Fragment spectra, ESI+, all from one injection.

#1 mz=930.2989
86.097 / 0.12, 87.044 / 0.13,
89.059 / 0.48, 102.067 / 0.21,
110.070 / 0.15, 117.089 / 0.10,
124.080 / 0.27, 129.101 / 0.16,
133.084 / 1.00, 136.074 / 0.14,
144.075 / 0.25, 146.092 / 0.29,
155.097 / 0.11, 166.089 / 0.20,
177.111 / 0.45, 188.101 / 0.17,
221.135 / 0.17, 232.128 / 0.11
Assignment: By mass alone: 110.070 C5H8N3+, 89.059 C4H9O2+, 87.044 C4H7O2+. Observed at 4.9 min.

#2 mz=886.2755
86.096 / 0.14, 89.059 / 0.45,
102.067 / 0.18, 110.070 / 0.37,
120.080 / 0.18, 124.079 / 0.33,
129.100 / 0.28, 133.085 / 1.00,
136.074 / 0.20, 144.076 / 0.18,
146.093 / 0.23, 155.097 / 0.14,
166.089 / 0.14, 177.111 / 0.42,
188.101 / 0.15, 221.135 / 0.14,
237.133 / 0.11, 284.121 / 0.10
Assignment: By mass alone: 110.070 C5H8N3+, 89.059 C4H9O2+, 86.096 C5H12N+. Observed at 4.8 min.

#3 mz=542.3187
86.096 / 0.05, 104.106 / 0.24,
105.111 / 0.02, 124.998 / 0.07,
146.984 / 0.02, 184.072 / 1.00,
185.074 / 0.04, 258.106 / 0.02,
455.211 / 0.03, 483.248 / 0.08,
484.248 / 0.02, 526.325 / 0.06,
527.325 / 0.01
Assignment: Likely the lipid LPC 20:5 (C28H48NO7P, [M+H]+). Observed at 6.1 min.
Assigned peaks: 86.096: C5H12N+ | 104.106: C5H14NO+ | 124.998: C2H6O4P+ | 184.072: C5H15NO4P+ | 483.248: C25H40O7P+ (loss of C3H9N)

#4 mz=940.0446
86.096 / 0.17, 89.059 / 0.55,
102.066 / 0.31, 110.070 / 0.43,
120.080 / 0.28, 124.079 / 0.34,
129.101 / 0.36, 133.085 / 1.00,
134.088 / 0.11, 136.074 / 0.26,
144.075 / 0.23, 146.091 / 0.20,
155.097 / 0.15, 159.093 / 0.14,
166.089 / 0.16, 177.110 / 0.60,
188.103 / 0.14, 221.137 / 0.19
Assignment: By mass alone: 146.091 C5H12N3O2+, 144.075 C5H10N3O2+, 110.070 C5H8N3+, 89.059 C4H9O2+, 86.096 C5H12N+. Observed at 4.9 min.

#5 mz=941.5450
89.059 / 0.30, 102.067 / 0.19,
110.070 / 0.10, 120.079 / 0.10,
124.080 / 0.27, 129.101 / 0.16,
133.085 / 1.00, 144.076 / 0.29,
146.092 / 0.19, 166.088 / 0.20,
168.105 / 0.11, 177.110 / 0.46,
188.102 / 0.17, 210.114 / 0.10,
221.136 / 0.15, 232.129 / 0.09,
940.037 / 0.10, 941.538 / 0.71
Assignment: By mass alone: 89.059 C4H9O2+. Observed at 4.9 min.

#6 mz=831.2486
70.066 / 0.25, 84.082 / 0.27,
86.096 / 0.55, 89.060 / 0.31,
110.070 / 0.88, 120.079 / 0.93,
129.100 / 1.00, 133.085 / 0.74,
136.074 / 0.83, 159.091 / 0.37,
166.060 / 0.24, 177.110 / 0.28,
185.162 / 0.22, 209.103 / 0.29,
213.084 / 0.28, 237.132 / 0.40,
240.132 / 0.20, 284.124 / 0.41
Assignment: By mass alone: 159.091 C10H11N2+, 133.085 C6H13O3+, 110.070 C5H8N3+, 89.060 C4H9O2+, 86.096 C5H12N+. Observed at 4.8 min.

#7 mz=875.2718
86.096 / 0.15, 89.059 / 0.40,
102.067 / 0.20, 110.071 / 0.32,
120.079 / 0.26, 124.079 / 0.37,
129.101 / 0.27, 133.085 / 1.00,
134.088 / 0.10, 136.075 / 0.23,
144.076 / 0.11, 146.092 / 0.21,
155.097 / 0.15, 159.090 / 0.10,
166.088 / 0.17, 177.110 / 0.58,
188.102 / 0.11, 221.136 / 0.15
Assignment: By mass alone: 159.090 C10H11N2+, 136.075 C8H10NO+, 133.085 C6H13O3+, 89.059 C4H9O2+, 86.096 C5H12N+. Observed at 4.8 min.

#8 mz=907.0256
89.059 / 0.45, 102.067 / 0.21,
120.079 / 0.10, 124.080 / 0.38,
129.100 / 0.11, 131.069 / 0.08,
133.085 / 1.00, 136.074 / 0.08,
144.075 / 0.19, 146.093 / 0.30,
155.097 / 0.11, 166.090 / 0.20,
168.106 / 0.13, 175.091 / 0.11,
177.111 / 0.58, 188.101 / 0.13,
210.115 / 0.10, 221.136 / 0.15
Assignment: By mass alone: 144.075 C5H10N3O2+, 133.085 C6H13O3+, 131.069 C6H11O3+, 89.059 C4H9O2+. Observed at 4.8 min.

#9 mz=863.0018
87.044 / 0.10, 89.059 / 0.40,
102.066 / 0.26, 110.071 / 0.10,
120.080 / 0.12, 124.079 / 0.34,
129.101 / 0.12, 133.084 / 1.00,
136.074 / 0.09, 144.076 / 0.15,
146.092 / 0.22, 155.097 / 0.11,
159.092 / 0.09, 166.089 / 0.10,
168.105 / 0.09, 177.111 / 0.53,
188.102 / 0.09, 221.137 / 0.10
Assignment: By mass alone: 144.076 C5H10N3O2+, 110.071 C5H8N3+, 89.059 C4H9O2+, 87.044 C4H7O2+. Observed at 4.8 min.

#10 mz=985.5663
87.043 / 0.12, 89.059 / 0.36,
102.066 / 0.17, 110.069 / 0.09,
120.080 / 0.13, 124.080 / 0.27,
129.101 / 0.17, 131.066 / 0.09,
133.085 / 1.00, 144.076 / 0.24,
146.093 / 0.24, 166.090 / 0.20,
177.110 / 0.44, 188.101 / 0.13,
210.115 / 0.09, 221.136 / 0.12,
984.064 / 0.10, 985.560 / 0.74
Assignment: By mass alone: 133.085 C6H13O3+, 89.059 C4H9O2+, 87.043 C4H7O2+. Observed at 4.9 min.

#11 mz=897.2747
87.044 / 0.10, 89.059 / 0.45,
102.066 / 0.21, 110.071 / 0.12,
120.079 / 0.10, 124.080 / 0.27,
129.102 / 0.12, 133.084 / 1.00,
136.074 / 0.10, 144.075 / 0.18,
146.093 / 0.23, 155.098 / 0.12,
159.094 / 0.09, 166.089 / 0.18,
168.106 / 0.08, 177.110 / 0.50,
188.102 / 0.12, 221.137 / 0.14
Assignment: By mass alone: 144.075 C5H10N3O2+, 89.059 C4H9O2+, 87.044 C4H7O2+. Observed at 4.8 min.

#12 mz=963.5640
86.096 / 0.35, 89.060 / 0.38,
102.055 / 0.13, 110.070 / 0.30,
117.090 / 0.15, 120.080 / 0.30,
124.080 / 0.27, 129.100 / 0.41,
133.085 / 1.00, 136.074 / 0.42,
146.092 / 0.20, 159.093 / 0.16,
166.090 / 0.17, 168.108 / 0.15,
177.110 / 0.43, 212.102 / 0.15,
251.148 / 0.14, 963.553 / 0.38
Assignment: By mass alone: 136.074 C8H10NO+, 133.085 C6H13O3+, 117.090 C6H13O2+, 102.055 C4H8NO2+, 89.060 C4H9O2+, 86.096 C5H12N+. Observed at 4.9 min.

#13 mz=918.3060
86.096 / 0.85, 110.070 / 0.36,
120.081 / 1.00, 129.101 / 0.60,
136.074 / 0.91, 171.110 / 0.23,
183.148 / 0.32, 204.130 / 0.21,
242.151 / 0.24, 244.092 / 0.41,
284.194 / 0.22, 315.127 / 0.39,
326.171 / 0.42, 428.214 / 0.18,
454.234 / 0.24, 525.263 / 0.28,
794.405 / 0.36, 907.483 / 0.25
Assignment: By mass alone: 110.070 C5H8N3+, 86.096 C5H12N+. Observed at 5.2 min.

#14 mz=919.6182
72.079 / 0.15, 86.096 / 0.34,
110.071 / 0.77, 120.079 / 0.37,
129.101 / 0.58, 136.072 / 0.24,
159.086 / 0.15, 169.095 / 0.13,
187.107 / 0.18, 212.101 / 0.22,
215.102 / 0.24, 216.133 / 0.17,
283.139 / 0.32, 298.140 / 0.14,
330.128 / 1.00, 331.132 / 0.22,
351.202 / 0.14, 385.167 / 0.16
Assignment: By mass alone: 110.071 C5H8N3+, 86.096 C5H12N+. Observed at 5.0 min.

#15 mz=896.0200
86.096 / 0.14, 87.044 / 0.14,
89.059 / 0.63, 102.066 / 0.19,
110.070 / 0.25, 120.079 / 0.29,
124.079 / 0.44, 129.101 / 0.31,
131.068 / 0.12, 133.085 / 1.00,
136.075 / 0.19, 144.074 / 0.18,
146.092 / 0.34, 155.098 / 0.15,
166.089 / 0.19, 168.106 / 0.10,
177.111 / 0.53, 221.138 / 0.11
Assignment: By mass alone: 133.085 C6H13O3+, 110.070 C5H8N3+, 89.059 C4H9O2+, 87.044 C4H7O2+, 86.096 C5H12N+. Observed at 4.8 min.

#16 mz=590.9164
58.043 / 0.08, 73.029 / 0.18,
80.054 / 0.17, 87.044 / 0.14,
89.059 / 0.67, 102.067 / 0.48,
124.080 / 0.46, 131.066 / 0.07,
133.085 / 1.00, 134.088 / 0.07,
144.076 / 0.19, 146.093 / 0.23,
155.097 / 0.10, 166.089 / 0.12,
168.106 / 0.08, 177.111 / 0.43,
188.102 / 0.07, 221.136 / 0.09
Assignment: By mass alone: 144.076 C5H10N3O2+, 89.059 C4H9O2+, 87.044 C4H7O2+, 73.029 C3H5O2+. Observed at 4.9 min.

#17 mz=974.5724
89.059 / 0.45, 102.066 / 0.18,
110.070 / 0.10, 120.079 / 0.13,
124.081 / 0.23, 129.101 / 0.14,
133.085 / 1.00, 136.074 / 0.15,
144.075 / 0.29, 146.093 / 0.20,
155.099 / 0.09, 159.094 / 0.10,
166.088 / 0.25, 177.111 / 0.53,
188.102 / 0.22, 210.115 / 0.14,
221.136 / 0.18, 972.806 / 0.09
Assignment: By mass alone: 144.075 C5H10N3O2+, 133.085 C6H13O3+, 110.070 C5H8N3+, 89.059 C4H9O2+. Observed at 4.9 min.

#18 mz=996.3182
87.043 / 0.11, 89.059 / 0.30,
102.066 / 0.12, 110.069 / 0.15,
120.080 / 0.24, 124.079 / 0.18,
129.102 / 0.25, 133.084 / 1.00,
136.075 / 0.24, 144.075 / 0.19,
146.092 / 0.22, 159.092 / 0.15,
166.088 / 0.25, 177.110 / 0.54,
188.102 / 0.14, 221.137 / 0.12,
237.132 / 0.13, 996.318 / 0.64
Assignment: By mass alone: 144.075 C5H10N3O2+, 136.075 C8H10NO+, 89.059 C4H9O2+, 87.043 C4H7O2+. Observed at 4.9 min.

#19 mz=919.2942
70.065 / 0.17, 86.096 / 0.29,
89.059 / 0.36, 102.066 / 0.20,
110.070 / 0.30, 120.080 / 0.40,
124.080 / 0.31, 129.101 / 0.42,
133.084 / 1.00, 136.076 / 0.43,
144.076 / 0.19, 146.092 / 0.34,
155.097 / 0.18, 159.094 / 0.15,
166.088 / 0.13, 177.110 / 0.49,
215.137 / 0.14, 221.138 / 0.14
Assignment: By mass alone: 144.076 C5H10N3O2+, 110.070 C5H8N3+, 89.059 C4H9O2+, 86.096 C5H12N+. Observed at 4.9 min.

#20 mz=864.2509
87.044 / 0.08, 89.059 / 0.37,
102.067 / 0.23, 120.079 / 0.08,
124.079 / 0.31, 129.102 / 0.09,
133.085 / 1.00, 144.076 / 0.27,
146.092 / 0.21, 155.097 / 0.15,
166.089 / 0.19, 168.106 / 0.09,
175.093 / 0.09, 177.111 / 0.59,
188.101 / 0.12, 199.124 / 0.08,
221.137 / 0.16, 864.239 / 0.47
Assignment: By mass alone: 133.085 C6H13O3+, 89.059 C4H9O2+. Observed at 4.8 min.

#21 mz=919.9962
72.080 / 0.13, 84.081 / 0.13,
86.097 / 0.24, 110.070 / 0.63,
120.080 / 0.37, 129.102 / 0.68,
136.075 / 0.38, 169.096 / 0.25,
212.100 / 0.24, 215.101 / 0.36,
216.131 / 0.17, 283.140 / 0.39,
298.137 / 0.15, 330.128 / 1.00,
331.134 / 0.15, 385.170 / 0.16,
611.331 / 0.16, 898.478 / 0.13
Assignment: By mass alone: 169.096 C8H13N2O2+, 136.075 C8H10NO+, 110.070 C5H8N3+, 84.081 C5H10N+, 72.080 C4H10N+. Observed at 5.1 min.

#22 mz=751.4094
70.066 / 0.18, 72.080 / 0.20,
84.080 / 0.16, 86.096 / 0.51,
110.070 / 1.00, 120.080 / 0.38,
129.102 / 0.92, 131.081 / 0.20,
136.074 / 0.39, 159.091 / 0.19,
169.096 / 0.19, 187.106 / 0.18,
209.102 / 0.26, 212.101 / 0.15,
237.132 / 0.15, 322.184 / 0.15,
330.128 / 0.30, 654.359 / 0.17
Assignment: By mass alone: 169.096 C8H13N2O2+, 159.091 C10H11N2+, 136.074 C8H10NO+, 110.070 C5H8N3+, 86.096 C5H12N+, 84.080 C5H10N+, 72.080 C4H10N+. Observed at 5.0 min.

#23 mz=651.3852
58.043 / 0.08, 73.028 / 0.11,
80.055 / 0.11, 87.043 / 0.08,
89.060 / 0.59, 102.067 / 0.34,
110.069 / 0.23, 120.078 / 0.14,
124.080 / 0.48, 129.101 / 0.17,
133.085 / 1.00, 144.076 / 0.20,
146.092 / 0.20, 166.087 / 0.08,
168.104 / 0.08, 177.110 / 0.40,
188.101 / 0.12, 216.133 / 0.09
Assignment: By mass alone: 89.060 C4H9O2+, 87.043 C4H7O2+, 73.028 C3H5O2+. Observed at 5.0 min.

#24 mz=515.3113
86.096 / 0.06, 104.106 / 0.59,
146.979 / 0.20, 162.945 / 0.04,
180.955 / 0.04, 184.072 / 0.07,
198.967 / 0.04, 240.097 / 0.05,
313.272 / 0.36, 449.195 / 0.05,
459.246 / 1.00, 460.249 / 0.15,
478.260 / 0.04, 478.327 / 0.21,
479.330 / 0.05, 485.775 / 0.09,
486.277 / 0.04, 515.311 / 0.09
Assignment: Neutral losses: C4H8 to 459.246. By mass alone: 104.106 C5H14NO+, 86.096 C5H12N+. Observed at 6.2 min.

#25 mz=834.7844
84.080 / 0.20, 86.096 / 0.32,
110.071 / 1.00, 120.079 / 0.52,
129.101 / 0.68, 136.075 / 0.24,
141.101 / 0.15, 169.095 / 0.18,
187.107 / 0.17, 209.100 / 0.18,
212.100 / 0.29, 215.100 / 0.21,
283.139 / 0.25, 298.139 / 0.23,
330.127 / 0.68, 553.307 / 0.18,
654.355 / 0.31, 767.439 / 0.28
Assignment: By mass alone: 136.075 C8H10NO+, 110.071 C5H8N3+, 86.096 C5H12N+, 84.080 C5H10N+. Observed at 5.0 min.

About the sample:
Organism: Homo sapiens
MS platform: impact
Run details: clinical group: inflammatory bowel disease; material: intestinal biopsy
Keywords: IBD, Biopsy, GNPS, metabolomics
MassIVE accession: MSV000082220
